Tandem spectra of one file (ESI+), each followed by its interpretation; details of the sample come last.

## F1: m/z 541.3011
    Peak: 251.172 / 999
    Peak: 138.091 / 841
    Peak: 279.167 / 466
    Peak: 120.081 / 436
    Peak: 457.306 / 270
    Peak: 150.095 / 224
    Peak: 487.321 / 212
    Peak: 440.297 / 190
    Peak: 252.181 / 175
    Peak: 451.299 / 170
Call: Tentative composition C29H41N4O6+. This scan alone may not settle the call. Elutes at 5.1 min.

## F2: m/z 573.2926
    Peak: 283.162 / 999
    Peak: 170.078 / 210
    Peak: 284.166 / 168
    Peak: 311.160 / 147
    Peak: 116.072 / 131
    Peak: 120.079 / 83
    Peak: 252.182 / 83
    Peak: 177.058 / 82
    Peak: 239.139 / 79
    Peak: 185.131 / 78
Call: Tentative composition C29H41N4O8+. This scan alone may not settle the call. Elutes at 5.1 min.

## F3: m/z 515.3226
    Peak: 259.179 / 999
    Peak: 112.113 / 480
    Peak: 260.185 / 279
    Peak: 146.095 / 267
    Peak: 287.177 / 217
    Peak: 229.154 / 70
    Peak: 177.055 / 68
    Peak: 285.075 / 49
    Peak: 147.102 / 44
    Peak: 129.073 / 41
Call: Likely formula C28H42N4O5 ([M+H]+, ion C28H43N4O5+). Likely class: Carboxylic acids and derivatives. Elutes at 5.1 min.

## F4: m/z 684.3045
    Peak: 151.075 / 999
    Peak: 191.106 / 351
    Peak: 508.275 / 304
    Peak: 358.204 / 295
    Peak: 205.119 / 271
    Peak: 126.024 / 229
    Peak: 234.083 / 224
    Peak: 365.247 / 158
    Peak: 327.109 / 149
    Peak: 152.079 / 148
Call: Neutral losses: C6H8O6 to 508.275. Peaks explained: 365.247 C25H33O2+, 358.204 C18H32NO4S+, 191.106 C12H15O2+, 151.075 C9H11O2+. Tentative composition C33H50NO12S+. Elutes at 5.1 min.
Possible structures for C33H49NO12S [M+H]+ (probability): CC(=CCCC1(C)CCc2cc(OC3OC(C(=O)O)C(O)C(O)C3O)c(C)c(C)c2O1)CCC=C(C)CCC(=O)NCCS(=O)(=O)O (in silico), p=12%; other, p=88%

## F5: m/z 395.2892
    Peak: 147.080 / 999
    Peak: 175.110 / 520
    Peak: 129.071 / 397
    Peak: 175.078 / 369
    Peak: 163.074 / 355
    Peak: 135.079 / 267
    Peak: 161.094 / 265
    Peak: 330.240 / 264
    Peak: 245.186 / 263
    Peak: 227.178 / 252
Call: Low-mass fragments fit 129.071 C10H9+. Formula: undetermined. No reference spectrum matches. Elutes at 5.2 min.

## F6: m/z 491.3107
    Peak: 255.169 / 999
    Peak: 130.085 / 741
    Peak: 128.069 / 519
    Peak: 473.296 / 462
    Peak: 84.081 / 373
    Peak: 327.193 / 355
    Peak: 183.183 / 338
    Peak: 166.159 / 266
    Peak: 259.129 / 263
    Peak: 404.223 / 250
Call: Tentative composition C27H43N2O6+. This scan alone may not settle the call. Elutes at 5.2 min.
Possible structures for C27H42N2O6 [M+H]+ (probability): CC12CCC(=O)C=C1CCC1C2C(O)CC2(C)C1CCC2(O)C(=O)COC(=O)C(N)CCCCN, p=15%; other, p=85%

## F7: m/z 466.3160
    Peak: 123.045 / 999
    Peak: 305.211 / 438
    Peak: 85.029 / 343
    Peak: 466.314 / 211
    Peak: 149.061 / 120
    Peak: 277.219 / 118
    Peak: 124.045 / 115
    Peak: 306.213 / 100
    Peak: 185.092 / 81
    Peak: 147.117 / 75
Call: Main product ions: 305.211 C19H29O3+, 147.117 C11H15+, 123.045 C7H7O2+, 85.029 C4H5O2+. Tentative composition C26H44NO6+. Elutes at 5.2 min.

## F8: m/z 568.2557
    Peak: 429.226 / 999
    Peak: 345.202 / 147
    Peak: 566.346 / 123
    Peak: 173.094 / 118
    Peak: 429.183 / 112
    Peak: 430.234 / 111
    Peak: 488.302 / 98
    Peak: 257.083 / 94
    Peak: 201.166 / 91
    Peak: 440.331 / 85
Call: Likely formula C26H43NO9S ([M+Na]+, ion C26H43NNaO9S+). This ion alone may not settle the call. Elutes at 5.3 min.

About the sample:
Sample origin: Mus musculus
Acquired on: maXis
Preparation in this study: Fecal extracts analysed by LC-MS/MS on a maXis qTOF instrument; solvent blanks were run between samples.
Sample metadata: time: 24 hours; method: maXis qTOF, LC-MS/MS; material: feces; treatment: antibiotics (ampicillin, vancomycin, neomycin, metronidazole) and bile acid gavage
Study: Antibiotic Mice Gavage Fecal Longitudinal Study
